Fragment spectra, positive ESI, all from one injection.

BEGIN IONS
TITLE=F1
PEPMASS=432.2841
87.0461 47 C4H7O2+
89.0608 783 C4H9O2+ (piece *CCOCCO)
90.0654 41
107.0728 31
133.0869 999 C6H13O3+ (piece *CCOCCOCCO)
134.0889 70
149.0604 23
177.1134 305 C8H17O4+ (piece *CCOCCOCCOCCO)
178.1150 29
221.1383 47 C10H21O5+ (piece *CCOCCOCCOCCOCCO)
231.0529 22
239.1472 21
249.0680 31
283.1783 25
327.1958 17
371.2292 33
415.2575 146 C18H39O10+
416.2581 18
END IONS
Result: [M+NH4]+ of C18H38O10, probably Nonaethylene glycol, OCCOCCOCCOCCOCCOCCOCCOCCOCCO. Likely class: Organooxygen compounds. (p = 0.87). Retention time: 3.0 min.
Possible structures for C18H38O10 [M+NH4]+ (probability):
Nonaethylene glycol, OCCOCCOCCOCCOCCOCCOCCOCCOCCO, p=87%
not listed, p=13%

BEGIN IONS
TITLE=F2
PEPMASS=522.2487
198.0915 172 C13H12NO+
210.0929 150 C14H12NO+
213.1243 849 C10H17N2O3+
228.1037 212 C14H14NO2+
246.1138 321 C14H16NO3+
264.1244 999 C14H18NO4+
265.1265 145
277.1318 147
282.1348 200 C14H20NO5+
295.1460 334
325.1558 239 C19H21N2O3+
343.1674 995
344.1713 280
438.2048 405 C24H28N3O5+
439.2074 144
468.2170 234 C25H30N3O6+
486.2273 768 C25H32N3O7+
487.2292 247
END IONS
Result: Likely formula C25H35N3O9 ([M+H]+, ion C25H36N3O9+). A better scan would help confirm this. (p = 0.85). Retention time: 3.0 min.
Possible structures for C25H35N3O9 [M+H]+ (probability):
O=C(CNC(Cc1ccccc1)C(=O)N1CCCC1C(=O)N1CCCC1C(=O)O)C(O)C(O)C(O)CO (in silico), p=12%
O=C(O)C1CCCN1C(=O)C1CCCN1C(=O)C(Cc1ccccc1)NCC1(O)OC(CO)C(O)C1O (in silico), p=3%
not listed, p=85%

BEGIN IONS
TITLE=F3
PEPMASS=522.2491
116.0714 135 C5H10NO2+
198.0919 144 C13H12NO+
213.1242 818 C10H17N2O3+
228.1033 268 C14H14NO2+
246.1131 318 C14H16NO3+
264.1248 917 C14H18NO4+
265.1270 211
282.1364 176 C14H20NO5+
295.1458 444 C18H19N2O2+
325.1569 308
337.1065 129 C15H17N2O7+
343.1679 999
344.1717 230
371.1626 159 C20H23N2O5+
438.2055 397 C24H28N3O5+
468.2163 212 C25H30N3O6+
486.2278 622 C25H32N3O7+
487.2323 199
END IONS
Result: Likely formula C25H35N3O9 ([M+H]+, ion C25H36N3O9+). A better scan would help confirm this. (p = 0.85). Retention time: 3.0 min.
Possible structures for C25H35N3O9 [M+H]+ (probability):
O=C(CNC(Cc1ccccc1)C(=O)N1CCCC1C(=O)N1CCCC1C(=O)O)C(O)C(O)C(O)CO (in silico), p=12%
O=C(O)C1CCCN1C(=O)C1CCCN1C(=O)C(Cc1ccccc1)NCC1(O)OC(CO)C(O)C1O (in silico), p=3%
not listed, p=85%

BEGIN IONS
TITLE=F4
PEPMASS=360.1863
105.0352 688 C7H5O+
116.0748 63
120.0806 98
149.0612 71 C9H9O2+
155.1180 44
156.1022 81 C8H14NO2+
163.0763 999 C10H11O2+
164.0780 59
185.1303 60
201.1239 98
213.1263 136 C15H17O+
289.1661 47
296.1068 55
312.1932 73
END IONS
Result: [M+NH4]+ of C20H22O5; best candidate, uncertain: Di(propylene glycol) dibenzoate, CC(COCC(C)OC(=O)c1ccccc1)OC(=O)c1ccccc1. Likely class: Benzene and substituted derivatives. (p = 0.60). Retention time: 3.0 min.
Possible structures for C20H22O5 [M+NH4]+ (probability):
Di(propylene glycol) dibenzoate, CC(COCC(C)OC(=O)c1ccccc1)OC(=O)c1ccccc1, p=60%
2-(2-benzoyloxypropoxy)propyl benzoate, CC(COC(=O)c1ccccc1)OCC(C)OC(=O)c1ccccc1, p=14%
2-(1-benzoyloxypropan-2-yloxy)propyl benzoate, CC(COC(=O)c1ccccc1)OC(C)COC(=O)c1ccccc1, p=6%
3-(3-benzoyloxypropoxy)propyl benzoate, O=C(OCCCOCCCOC(=O)c1ccccc1)c1ccccc1, p=4%
not listed, p=16%

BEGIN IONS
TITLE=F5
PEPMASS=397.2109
70.0663 127 C4H8N+
84.0505 32
86.0986 283 C5H12N+
87.0983 41
113.0725 34
116.0714 999 C5H10NO2+
117.0790 52
141.0680 99 C6H9N2O2+
143.1180 47 C7H15N2O+
169.0614 106 C7H9N2O3+
181.0500 36
215.0210 31
217.0775 27
221.0770 29
229.1611 31
254.1512 39
395.1826 44
END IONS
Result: Likely formula C18H28N4O6 ([M+H]+, ion C18H29N4O6+). Likely class: Polypeptides. A better scan would help confirm this. (p = 0.75). Retention time: 3.0 min.
Possible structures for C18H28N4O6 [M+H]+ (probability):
CC(C)CC(NC(=O)CNC(=O)C1CCC(=O)N1)C(=O)N1CCCC1C(=O)O (in silico), p=11%
CCC(C)C(NC(=O)CNC(=O)C1CCC(=O)N1)C(=O)N1CCCC1C(=O)O (in silico), p=5%
not listed, p=84%

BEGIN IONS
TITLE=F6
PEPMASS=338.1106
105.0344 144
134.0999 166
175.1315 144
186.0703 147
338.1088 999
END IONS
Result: Tentative composition C18H18NaO5+. What was isolated is the M+1 isotope of that ion. Retention time: 3.2 min.

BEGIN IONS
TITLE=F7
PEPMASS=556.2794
149.0624 11
181.0518 39
213.1236 49
214.1282 11
235.1078 25
261.1035 11
291.1192 11
316.1648 20
337.1100 15
344.1570 17
362.1709 47
363.1780 15
441.2123 15
459.2235 210
459.3254 11
460.2288 65
512.2811 13 C25H39N5NaO5+
556.2794 999 C26H39N5NaO7+ (precursor)
END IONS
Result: Likely formula C26H39N5O7 ([M+Na]+, ion C26H39N5NaO7+). (p = 0.72). Retention time: 3.2 min.

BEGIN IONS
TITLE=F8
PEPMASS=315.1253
77.0407 12
95.0507 18
98.9771 17
105.0352 365 C7H5O+
106.0388 27
149.0612 999 C9H9O2+
150.0643 106
151.0421 20
167.0718 15
249.1147 25
END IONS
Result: [M+H]+ of C18H18O5; best candidate, uncertain: Diethylene glycol dibenzoate, O=C(OCCOCCOC(=O)c1ccccc1)c1ccccc1. (p = 0.56). Retention time: 3.3 min.
Possible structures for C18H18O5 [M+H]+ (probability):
Diethylene glycol dibenzoate, O=C(OCCOCCOC(=O)c1ccccc1)c1ccccc1, p=56%
not listed, p=44%

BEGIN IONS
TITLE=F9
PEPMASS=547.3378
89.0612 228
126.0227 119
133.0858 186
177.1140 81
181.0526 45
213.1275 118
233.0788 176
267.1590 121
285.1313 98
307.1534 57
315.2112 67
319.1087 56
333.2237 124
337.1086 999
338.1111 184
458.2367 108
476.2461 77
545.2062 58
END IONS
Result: The ion is C24H51O13+. Some main peaks are unassigned, so the spectrum may be mixed. Retention time: 3.3 min.

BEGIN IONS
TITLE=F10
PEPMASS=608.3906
87.0458 79 C4H7O2+
89.0612 615 C4H9O2+
131.0702 59 C6H11O3+
133.0871 999 C6H13O3+
134.0894 75
177.1130 444 C8H17O4+
178.1181 58
221.1393 85 C10H21O5+
265.1627 42
267.1587 425 C15H23O4+
268.1612 46
291.1211 39
309.1956 31
337.1099 50
365.1362 78
591.3643 219 C26H55O14+
592.3688 53
608.3934 78 C26H58NO14+ (precursor)
END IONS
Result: Tentative composition C26H58NO14+. A better scan would help confirm this. (p = 0.55). Retention time: 3.4 min.
Possible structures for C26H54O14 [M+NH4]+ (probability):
HO-PEG13-OH, OCCOCCOCCOCCOCCOCCOCCOCCOCCOCCOCCOCCOCCO, p=33%
not listed, p=67%

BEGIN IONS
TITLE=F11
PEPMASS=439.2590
70.0675 76
72.0831 209
73.0871 36
86.0981 72 C5H12N+
116.0719 999 C5H10NO2+
117.0748 89
121.0659 27
129.0674 44 C5H9N2O2+
197.0466 27
197.1297 401 C10H17N2O2+
198.1363 58
213.1301 33
215.0278 29
215.1409 100 C10H19N2O3+
225.1254 137 C11H17N2O3+
245.0667 38
324.1961 28
437.2340 80
END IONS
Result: Likely formula C21H34N4O6 ([M+H]+, ion C21H35N4O6+). A better scan would help confirm this. (p = 0.80). Retention time: 3.4 min.

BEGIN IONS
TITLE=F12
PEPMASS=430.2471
102.0929 129 C5H12NO+
115.0406 123 C5H7O3+ (piece *C(=O)CCC(=O)OC)
123.1180 185 C9H15+
149.0586 58 C9H9O2+
159.0659 281 C7H11O4+ (piece *CCOC(=O)CCC(=O)OC)
216.1235 999 C10H18NO4+
217.1280 154
233.0785 51
242.1396 53 C12H20NO4+
245.0682 39
263.0811 41
301.0955 47 C13H17O8+
430.2507 129
END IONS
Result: [M+H]+ of C21H35NO8, probably COC(=O)CCC(=O)OCCN1C(C)(C)CC(OC(=O)CCC(=O)OC)CC1(C)C. Likely class: Carboxylic acids and derivatives. (p = 0.77). Retention time: 3.5 min.
Possible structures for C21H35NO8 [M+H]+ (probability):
COC(=O)CCC(=O)OCCN1C(C)(C)CC(OC(=O)CCC(=O)OC)CC1(C)C, p=77%
not listed, p=23%

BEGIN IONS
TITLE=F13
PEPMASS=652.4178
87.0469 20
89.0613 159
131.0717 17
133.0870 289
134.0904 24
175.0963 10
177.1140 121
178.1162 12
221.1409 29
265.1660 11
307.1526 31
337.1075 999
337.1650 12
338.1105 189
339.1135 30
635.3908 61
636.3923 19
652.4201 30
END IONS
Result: Tentative composition C28H62NO15+. Retention time: 3.5 min.

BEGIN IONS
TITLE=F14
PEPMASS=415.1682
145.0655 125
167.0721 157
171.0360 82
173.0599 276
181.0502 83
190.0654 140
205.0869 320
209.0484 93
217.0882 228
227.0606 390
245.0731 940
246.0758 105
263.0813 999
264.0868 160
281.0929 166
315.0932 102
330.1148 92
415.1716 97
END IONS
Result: Reads as metal adduct ion. (p = 0.81). Retention time: 3.6 min.

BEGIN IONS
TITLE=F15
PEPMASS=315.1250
105.0347 325 C7H5O+
106.0381 18
107.0504 110 C7H7O+
108.0539 12
133.0662 56 C9H9O+
147.0813 11
149.0610 999 C9H9O2+
150.0642 88
151.0681 10
187.1140 11
END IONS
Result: [M+H]+ of C18H18O5; probably Diethylene glycol dibenzoate, O=C(OCCOCCOC(=O)c1ccccc1)c1ccccc1 or a near isomer. (p = 0.89). Retention time: 3.7 min.
Possible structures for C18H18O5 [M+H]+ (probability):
Diethylene glycol dibenzoate, O=C(OCCOCCOC(=O)c1ccccc1)c1ccccc1, p=48%
not listed, p=52%

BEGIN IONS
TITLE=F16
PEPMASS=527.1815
126.0251 25
140.0470 20
149.0616 19
153.0565 100 C8H9O3+
154.0624 31
155.0724 42 C8H11O3+
181.0510 999 C9H9O4+
182.0543 112
185.0830 237 C9H13O4+
186.0860 18
199.0633 86 C9H11O5+
229.0763 19
247.0858 20
319.1558 18
325.0930 65 C15H17O8+
333.2225 16
343.1030 34
525.1979 27
END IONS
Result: Tentatively COc1cc(C(=O)OCC2OC(Oc3cc(OC)c(OC)c(OC)c3)C(O)C(O)C2O)cc(OC)c1O or a related isomer (C24H30O13, [M+H]+). (p = 0.53). Retention time: 3.8 min.
Possible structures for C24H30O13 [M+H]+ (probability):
COc1cc(C(=O)OCC2OC(Oc3cc(OC)c(OC)c(OC)c3)C(O)C(O)C2O)cc(OC)c1O, p=12%
COc1cc(OC)c(OC2OC(COC(=O)c3cc(OC)c(O)c(OC)c3)C(O)C(O)C2O)c(OC)c1 (in silico), p=4%
not listed, p=84%

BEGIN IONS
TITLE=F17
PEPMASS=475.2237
89.0598 33
130.0659 123 C9H8N+
133.0866 38
146.0610 36
156.0819 56 C11H10N+
159.0956 41
183.0936 147 C12H11N2+
184.0774 602 C12H10NO+
185.0812 68
188.0741 89
229.0995 999
230.1029 149
233.0818 122
269.1666 36
303.1990 48 C19H27O3+
472.2618 242
472.7662 211
473.2662 86
END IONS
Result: Tentative composition C23H31N4O7+. (p = 0.66). Retention time: 3.8 min.

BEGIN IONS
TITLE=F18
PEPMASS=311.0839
92.0512 205 C6H6N+
108.0459 356 C6H6NO+
109.0488 24
110.0612 32
125.0601 26
127.0517 37
141.0544 38
154.0624 105 C6H8N3O2+
155.0702 73 C8H11O3+
156.0130 400 C6H6NO2S+
156.0784 999 C6H10N3O2+
157.0159 25
157.0809 56
173.0599 71
218.0251 77 C6H8N3O4S+
230.0816 44
245.1055 116 C12H13N4O2+
311.0838 186 C12H15N4O4S+ (precursor)
END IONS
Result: [M+H]+ of C12H14N4O4S; best candidate, uncertain: Sulfadimethoxine, COc1cc(NS(=O)(=O)c2ccc(N)cc2)nc(OC)n1. A better scan would help confirm this. (p = 0.64). Retention time: 3.9 min.
Possible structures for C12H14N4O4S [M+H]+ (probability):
Sulfadimethoxine, COc1cc(NS(=O)(=O)c2ccc(N)cc2)nc(OC)n1, p=64%
sulphamoprine, COc1cc(OC)nc(NS(=O)(=O)c2ccc(N)cc2)n1, p=7%
Sulfadoxine, COc1ncnc(NS(=O)(=O)c2ccc(N)cc2)c1OC, p=4%
not listed, p=25%

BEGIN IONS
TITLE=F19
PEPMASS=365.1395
93.0473 82
110.0723 999
111.0765 111
121.0660 75 C8H9O+
125.0615 54 C7H9O2+
147.1184 50 C11H15+
149.0600 111 C9H9O2+
156.0791 406
167.0731 66
201.1021 142
215.0256 50
251.1267 105
302.1881 188
303.1868 48
347.1838 59
349.2066 124
363.1817 51
365.1412 350 C20H22NaO5+ (precursor)
END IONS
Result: Tentative composition C20H22NaO5+. A better scan would help confirm this. (p = 0.68). Retention time: 3.9 min.

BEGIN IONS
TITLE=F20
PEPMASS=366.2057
83.0620 27
93.0464 45 C5H5N2+
95.0607 32
110.0728 999 C5H8N3+
111.0746 62
133.1031 33
147.1184 36
149.0627 24
156.0789 455
157.0818 29
193.1246 20
302.1893 150 C17H24N3O2+
303.1920 24
304.2041 21
320.2005 19
348.1940 71 C18H26N3O4+
349.1995 28
366.2028 75 C18H28N3O5+ (precursor)
END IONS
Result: Likely formula C18H27N3O5 ([M+H]+, ion C18H28N3O5+). A better scan would help confirm this. (p = 0.84). Retention time: 4.0 min.

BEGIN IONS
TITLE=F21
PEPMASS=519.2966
84.0826 458 C5H10N+
164.1084 448 C10H14NO+
176.1087 283 C11H14NO+
194.1192 97 C11H16NO2+
225.1253 97 C11H17N2O3+
357.2409 97 C18H33N2O5+
373.2512 122 C22H33N2O3+
391.2653 317 C22H35N2O4+
392.2681 104
403.2643 168 C23H35N2O4+
417.2413 96
435.2540 999 C23H35N2O6+
436.2569 213
447.2535 181 C24H35N2O6+
448.2578 100 C21H38NO9+
465.2643 420 C24H37N2O7+
466.2654 146
501.2826 138 C24H41N2O9+
END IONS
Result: Tentative composition C24H43N2O10+. A better scan would help confirm this. (p = 0.67). Retention time: 4.1 min.

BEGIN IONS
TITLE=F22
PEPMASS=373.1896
81.0726 97
85.0301 230 C4H5O2+
97.0304 117 C5H5O2+
105.0721 155 C8H9+
107.0881 73
123.1185 71 C9H15+
127.0389 151 C6H7O3+
133.1028 423 C10H13+
137.0596 72 C8H9O2+
147.1188 999 C11H15+
148.1217 128
149.0605 187 C9H9O2+
151.0774 142 C9H11O2+
155.0712 73 C8H11O3+
165.1297 246 C11H17O+
175.1152 113
193.1231 347 C12H17O2+
211.1342 72 C12H19O3+
END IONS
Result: Tentative composition C18H29O8+. A better scan would help confirm this. (p = 0.69). Retention time: 4.1 min.

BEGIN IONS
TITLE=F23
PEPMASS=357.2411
84.0825 999 C5H10N+
85.0854 41
105.0716 55 C8H9+
129.1035 105 C6H13N2O+
130.0874 886 C6H12NO2+
131.0903 63
133.1019 141 C10H13+
147.1160 327 C11H15+
163.0771 47 C10H11O2+
165.1284 43 C11H17O+
175.1136 38
193.1237 134 C12H17O2+
275.2129 100 C17H27N2O+
276.1984 40 C17H26NO2+
293.2239 170 C17H29N2O2+
321.2193 74 C18H29N2O3+
339.2303 45 C18H31N2O4+
357.2413 95 C18H33N2O5+ (precursor)
END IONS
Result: Tentative composition C18H33N2O5+. A better scan would help confirm this. (p = 0.66). Retention time: 4.2 min.

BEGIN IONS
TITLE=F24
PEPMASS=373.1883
85.0292 172 C4H5O2+
91.0570 90
97.0304 108 C5H5O2+
105.0696 129 C8H9+
109.0670 124 C7H9O+
119.0876 117 C9H11+
121.1018 88 C9H13+
127.0407 213 C6H7O3+
133.1018 372 C10H13+
137.0613 103 C8H9O2+
141.0570 122 C7H9O3+
145.1027 125 C11H13+
147.1182 999 C11H15+
148.1231 103
149.0603 202 C9H9O2+
157.1036 94 C12H13+
165.1295 108 C11H17O+
193.1229 368 C12H17O2+
END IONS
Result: Tentative composition C18H29O8+. A better scan would help confirm this. (p = 0.87). Retention time: 4.2 min.

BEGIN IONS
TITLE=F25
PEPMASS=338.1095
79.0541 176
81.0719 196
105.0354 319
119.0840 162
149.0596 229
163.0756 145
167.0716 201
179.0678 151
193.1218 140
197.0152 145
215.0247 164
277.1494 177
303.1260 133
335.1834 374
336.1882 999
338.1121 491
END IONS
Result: Tentative composition C18H18NaO5+. What was isolated is the M+1 isotope of that ion. Retention time: 4.3 min.

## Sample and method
Source: Homo sapiens
Acquired on: maXis
Preparation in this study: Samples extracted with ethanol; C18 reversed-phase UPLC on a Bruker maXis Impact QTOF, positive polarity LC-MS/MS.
Clinical group: healthy late preterm infant
Material: feces
Method: C18 RP-UPLC maXis Impact positive mode
